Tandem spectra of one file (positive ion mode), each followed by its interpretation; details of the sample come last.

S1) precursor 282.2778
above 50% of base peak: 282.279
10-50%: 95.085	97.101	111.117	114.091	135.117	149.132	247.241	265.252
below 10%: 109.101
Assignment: Tentatively the lipid FA 18:1 amide (C18H35NO, [M+H]+). Confidence 0.51. Retention time: 59.6 min.
Peaks: m/z 95.085 C7H11+; m/z 97.101 C7H13+; m/z 109.101 C8H13+; m/z 111.117 C8H15+; m/z 114.091 C6H12NO+; m/z 135.117 C10H15+; m/z 149.132 C11H17+; m/z 247.241 C18H31+; m/z 265.252 C18H33O+; m/z 282.279 C18H36NO+ precursor

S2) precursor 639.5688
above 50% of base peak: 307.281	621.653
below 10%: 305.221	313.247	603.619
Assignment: Best ion formula, uncertain: C43H75O3+. This scan alone may not settle the call. Some main peaks are unassigned, so the spectrum may be mixed. Retention time: 59.6 min.

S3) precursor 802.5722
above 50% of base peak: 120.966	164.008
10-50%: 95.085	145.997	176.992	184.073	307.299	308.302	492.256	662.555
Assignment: Best ion formula, uncertain: C45H82NNaO7P+. Class: Glycerophospholipids. Confidence 0.88. Retention time: 59.6 min.
Peaks: m/z 95.085 C7H11+; m/z 145.997 C2H6NNaO3P+; m/z 164.008 C2H8NNaO4P+; m/z 176.992 C3H7NaO5P+; m/z 307.299 C21H39O+

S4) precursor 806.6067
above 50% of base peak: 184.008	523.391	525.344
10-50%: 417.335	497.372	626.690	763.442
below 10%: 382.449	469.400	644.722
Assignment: Best ion formula, uncertain: C47H85NO7P+. This scan alone may not settle the call. Confidence 0.75. Retention time: 59.6 min.
Peaks: m/z 417.335 C27H45O3+; m/z 497.372 C29H54O4P+; m/z 523.391 C31H56O4P+

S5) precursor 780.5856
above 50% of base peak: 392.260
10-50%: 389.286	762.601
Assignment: Best ion formula, uncertain: C45H83NO7P+. This scan alone may not settle the call. Retention time: 59.7 min.

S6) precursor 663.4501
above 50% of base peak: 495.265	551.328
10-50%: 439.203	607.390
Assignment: Likely Tris(2,4-di-tert-butylphenyl)phosphate, CC(C)(C)c1ccc(OP(=O)(Oc2ccc(C(C)(C)C)cc2C(C)(C)C)Oc2ccc(C(C)(C)C)cc2C(C)(C)C)c(C(C)(C)C)c1 (C42H63O4P, [M+H]+). Class: Organic phosphoric acids and derivatives. Confidence 0.80. Retention time: 59.7 min.
Possible structures for C42H63O4P [M+H]+ (probability): Tris(2,4-di-tert-butylphenyl)phosphate, CC(C)(C)c1ccc(OP(=O)(Oc2ccc(C(C)(C)C)cc2C(C)(C)C)Oc2ccc(C(C)(C)C)cc2C(C)(C)C)c(C(C)(C)C)c1: 0.80; tris(3,5-ditert-butylphenyl) phosphate, CC(C)(C)c1cc(OP(=O)(Oc2cc(C(C)(C)C)cc(C(C)(C)C)c2)Oc2cc(C(C)(C)C)cc(C(C)(C)C)c2)cc(C(C)(C)C)c1: 0.04; not listed: 0.16
Peaks: m/z 439.203 C26H32O4P+; m/z 495.265 C30H40O4P+; m/z 551.328 C34H48O4P+; m/z 607.390 C38H56O4P+

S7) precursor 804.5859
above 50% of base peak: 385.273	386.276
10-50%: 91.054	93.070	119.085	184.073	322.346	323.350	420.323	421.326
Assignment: Composition C47H83NO7P+; not identified further. Class: Glycerophospholipids. Confidence 1.00. Retention time: 59.9 min.
Peaks: m/z 91.054 C7H7+; m/z 93.070 C7H9+; m/z 119.085 C9H11+; m/z 184.073 C5H15NO4P+; m/z 322.346 C22H44N+; m/z 385.273 C25H37O3+; m/z 420.323 C22H47NO4P+

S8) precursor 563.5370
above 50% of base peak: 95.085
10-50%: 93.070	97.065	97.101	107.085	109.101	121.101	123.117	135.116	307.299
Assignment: Tentative formulas, best first: C37H71O3+ 0.77. If C37H71O3+: fragment formulas: 307.299 C21H39O+, 135.116 C10H15+, 123.117 C9H15+, 121.101 C9H13+, 109.101 C8H13+, 107.085 C8H11+, 97.101 C7H13+, 97.065 C6H9O+, 95.085 C7H11+, 93.070 C7H9+. Retention time: 59.9 min.

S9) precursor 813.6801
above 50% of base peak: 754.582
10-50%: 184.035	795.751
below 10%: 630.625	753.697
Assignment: Best ion formula, uncertain: C47H94N2O6P+. This scan alone may not settle the call. Some main peaks are unassigned, so the spectrum may be mixed. Retention time: 59.9 min.

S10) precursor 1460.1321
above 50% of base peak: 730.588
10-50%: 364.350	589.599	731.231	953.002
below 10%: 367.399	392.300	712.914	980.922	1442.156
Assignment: Best ion formula, uncertain: C82H161N2O14P2+. Another ion of the same compound would help confirm this. Some main peaks are unassigned, so the spectrum may be mixed. Retention time: 59.9 min.

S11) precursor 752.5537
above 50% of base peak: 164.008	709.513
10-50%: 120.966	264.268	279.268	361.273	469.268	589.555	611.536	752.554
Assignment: Tentatively the lipid PE 38:3 (C43H80NO8P, [M+H-H2O]+). This scan alone may not settle the call. Confidence 0.57. Retention time: 59.9 min.
Peaks: m/z 264.268 C18H34N+; m/z 279.268 C19H35O+; m/z 361.273 C23H37O3+; m/z 589.555 C39H73O3+; m/z 611.536 C41H71O3+; m/z 709.513 C41H74O7P+; m/z 752.554 C43H79NO7P+ precursor

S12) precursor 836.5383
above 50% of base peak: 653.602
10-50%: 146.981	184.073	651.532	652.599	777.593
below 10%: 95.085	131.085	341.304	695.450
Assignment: Composition C46H79NO10P+; not identified further. Retention time: 60.0 min.

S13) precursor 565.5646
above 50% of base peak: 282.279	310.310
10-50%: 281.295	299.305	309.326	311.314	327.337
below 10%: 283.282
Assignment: [M+H]+ of C36H72N2O2; probably N-[2-(hexadecanoylamino)ethyl]octadecanamide, CCCCCCCCCCCCCCCCCC(=O)NCCNC(=O)CCCCCCCCCCCCCCC or a near isomer. Class: Fatty Acyls. Confidence 0.73. Retention time: 60.0 min.
Possible structures for C36H72N2O2 [M+H]+ (probability): N-[2-(hexadecanoylamino)ethyl]octadecanamide, CCCCCCCCCCCCCCCCCC(=O)NCCNC(=O)CCCCCCCCCCCCCCC: 0.73; not listed: 0.27
Peaks: m/z 281.295 C18H37N2+; m/z 282.279 C18H36NO+; m/z 299.305 C18H39N2O+; m/z 309.326 C20H41N2+; m/z 310.310 C20H40NO+; m/z 327.337 C20H43N2O+

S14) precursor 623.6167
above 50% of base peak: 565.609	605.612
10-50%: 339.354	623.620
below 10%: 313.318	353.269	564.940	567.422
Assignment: Reads as inorganic or metal-containing ion. This scan alone may not settle the call. Confidence 0.78. Retention time: 60.0 min.

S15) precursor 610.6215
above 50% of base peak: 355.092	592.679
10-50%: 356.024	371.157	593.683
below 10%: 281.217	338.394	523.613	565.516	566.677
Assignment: Reads as siloxane background ion. This scan alone may not settle the call. Confidence 0.93. Retention time: 60.1 min.

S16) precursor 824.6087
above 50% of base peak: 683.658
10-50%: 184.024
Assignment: Likely formula C47H86NO8P ([M+H]+, ion C47H87NO8P+). This scan alone may not settle the call. Confidence 0.70. Retention time: 60.1 min.
Peaks: m/z 184.024 C7H6NO5+; m/z 683.658 C46H85NO2+•

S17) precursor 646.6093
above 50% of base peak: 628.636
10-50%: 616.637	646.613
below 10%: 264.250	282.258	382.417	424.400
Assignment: Composition C42H80NO3+; not identified further. This scan alone may not settle the call. Some main peaks are unassigned, so the spectrum may be mixed. Retention time: 60.2 min.

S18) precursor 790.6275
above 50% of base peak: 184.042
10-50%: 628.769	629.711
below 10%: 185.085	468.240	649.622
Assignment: Best ion formula, uncertain: C44H89NO8P+. Some main peaks are unassigned, so the spectrum may be mixed. Retention time: 60.3 min.

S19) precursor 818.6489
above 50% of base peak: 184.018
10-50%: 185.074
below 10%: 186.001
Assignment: Best ion formula, uncertain: C46H91NO8P+. What was isolated is the M+2 isotope of that ion. Retention time: 60.4 min.

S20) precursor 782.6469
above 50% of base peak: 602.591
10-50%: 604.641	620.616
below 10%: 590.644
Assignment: Best ion formula, uncertain: C46H88NO8+. Retention time: 60.4 min.

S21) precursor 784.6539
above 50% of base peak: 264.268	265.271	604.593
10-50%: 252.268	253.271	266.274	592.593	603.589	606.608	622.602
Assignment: Probably HexCer 40:2;O2, C46H87NO8, as [M+H]+. What was isolated is the M+2 isotope of that ion. Confidence 0.74. Retention time: 60.4 min.

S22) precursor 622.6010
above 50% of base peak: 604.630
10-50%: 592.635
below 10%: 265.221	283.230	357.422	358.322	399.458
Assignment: Reads as inorganic or metal-containing ion. This scan alone may not settle the call. Confidence 0.78. Retention time: 60.4 min.

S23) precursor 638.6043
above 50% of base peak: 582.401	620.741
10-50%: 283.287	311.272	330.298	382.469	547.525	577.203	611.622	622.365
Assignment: Best ion formula, uncertain: C40H80NO4+. Some main peaks are unassigned, so the spectrum may be mixed. Retention time: 60.5 min.

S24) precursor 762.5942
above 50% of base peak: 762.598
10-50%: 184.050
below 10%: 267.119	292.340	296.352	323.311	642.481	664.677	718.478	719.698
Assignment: Best ion formula, uncertain: C42H85NO8P+. This scan alone may not settle the call. Confidence 0.70. Retention time: 60.5 min.

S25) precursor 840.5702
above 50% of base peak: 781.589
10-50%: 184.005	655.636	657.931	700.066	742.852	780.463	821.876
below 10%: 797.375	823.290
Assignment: Best ion formula, uncertain: C46H83NO10P+. This scan alone may not settle the call. Retention time: 60.6 min.

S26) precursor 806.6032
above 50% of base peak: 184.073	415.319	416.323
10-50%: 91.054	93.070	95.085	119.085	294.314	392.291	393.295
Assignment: Best ion formula, uncertain: C47H85NO7P+. Confidence 0.69. Retention time: 60.7 min.
Peaks: m/z 91.054 C7H7+; m/z 93.070 C7H9+; m/z 95.085 C7H11+; m/z 119.085 C9H11+; m/z 184.073 C5H15NO4P+; m/z 294.314 C20H40N+; m/z 392.291 C20H43NO4P+; m/z 415.319 C27H43O3+

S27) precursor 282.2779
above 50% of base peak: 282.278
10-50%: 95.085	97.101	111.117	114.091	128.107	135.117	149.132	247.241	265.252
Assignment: Tentatively the lipid FA 18:1 amide (C18H35NO, [M+H]+). Confidence 0.53. Retention time: 60.7 min.
Peaks: m/z 95.085 C7H11+; m/z 97.101 C7H13+; m/z 111.117 C8H15+; m/z 114.091 C6H12NO+; m/z 128.107 C7H14NO+; m/z 135.117 C10H15+; m/z 149.132 C11H17+; m/z 247.241 C18H31+; m/z 265.252 C18H33O+; m/z 282.278 C18H36NO+ precursor

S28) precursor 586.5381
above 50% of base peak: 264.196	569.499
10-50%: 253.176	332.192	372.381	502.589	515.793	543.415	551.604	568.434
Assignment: Best ion formula, uncertain: C35H72NO5+. Retention time: 60.8 min.

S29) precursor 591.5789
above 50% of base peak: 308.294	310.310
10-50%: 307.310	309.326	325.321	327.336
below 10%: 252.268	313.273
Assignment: [M+H]+ of C38H74N2O2; a weak lead is N-[2-[[(Z)-octadec-9-enoyl]amino]ethyl]octadecanamide, CCCCCCCCC=CCCCCCCCC(=O)NCCNC(=O)CCCCCCCCCCCCCCCCC or something close to it. Class: Fatty Acyls. Confidence 0.64. Retention time: 60.8 min.
Possible structures for C38H74N2O2 [M+H]+ (probability): N-[2-[[(Z)-octadec-9-enoyl]amino]ethyl]octadecanamide, CCCCCCCCC=CCCCCCCCC(=O)NCCNC(=O)CCCCCCCCCCCCCCCCC: 0.64; not listed: 0.36
Peaks: m/z 252.268 C17H34N+; m/z 307.310 C20H39N2+; m/z 308.294 C20H38NO+; m/z 309.326 C20H41N2+; m/z 310.310 C20H40NO+; m/z 325.321 C20H41N2O+; m/z 327.336 C20H43N2O+

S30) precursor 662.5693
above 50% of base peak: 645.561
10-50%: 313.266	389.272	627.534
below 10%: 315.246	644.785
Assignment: Best ion formula, uncertain: C41H76NO5+. This scan alone may not settle the call. Some main peaks are unassigned, so the spectrum may be mixed. Retention time: 60.8 min.

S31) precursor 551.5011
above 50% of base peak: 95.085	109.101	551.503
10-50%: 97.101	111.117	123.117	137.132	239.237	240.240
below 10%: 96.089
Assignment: Composition C35H67O4+; not identified further. Class: Glycerolipids. Confidence 1.00. Retention time: 60.8 min.
Peaks: m/z 95.085 C7H11+; m/z 97.101 C7H13+; m/z 109.101 C8H13+; m/z 111.117 C8H15+; m/z 123.117 C9H15+; m/z 137.132 C10H17+; m/z 239.237 C16H31O+; m/z 551.503 C35H67O4+ precursor

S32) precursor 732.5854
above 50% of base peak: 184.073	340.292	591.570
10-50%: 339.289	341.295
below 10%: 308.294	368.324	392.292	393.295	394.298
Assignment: Best ion formula, uncertain: C41H83NO7P+. Class: Glycerophospholipids. Confidence 0.81. Retention time: 60.8 min.
Peaks: m/z 184.073 C5H15NO4P+; m/z 308.294 C20H38NO+; m/z 339.289 C21H39O3+; m/z 392.292 C20H43NO4P+; m/z 591.570 C39H75O3+

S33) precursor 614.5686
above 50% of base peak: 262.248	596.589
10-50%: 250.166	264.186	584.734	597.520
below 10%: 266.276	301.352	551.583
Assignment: Best ion formula, uncertain: C37H76NO5+. This scan alone may not settle the call. Retention time: 60.8 min.

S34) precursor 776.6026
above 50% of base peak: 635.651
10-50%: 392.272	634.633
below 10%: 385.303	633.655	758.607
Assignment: Best ion formula, uncertain: C43H85NO8P+. What was isolated is the M+2 isotope of that ion. Retention time: 60.9 min.

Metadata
Organism or sample type: Mus musculus
MS platform: LTQ Orbitrap Velos
Treatment: wild-type West Nile virus
Method: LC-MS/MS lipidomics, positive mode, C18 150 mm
Material: brain cortex
Time: 2 days
Strain: C57BL/6J
Extract: MPLEx chloroform/methanol, lipid phase
Project: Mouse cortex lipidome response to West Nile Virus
Tags: omics, lipidomics, WNV
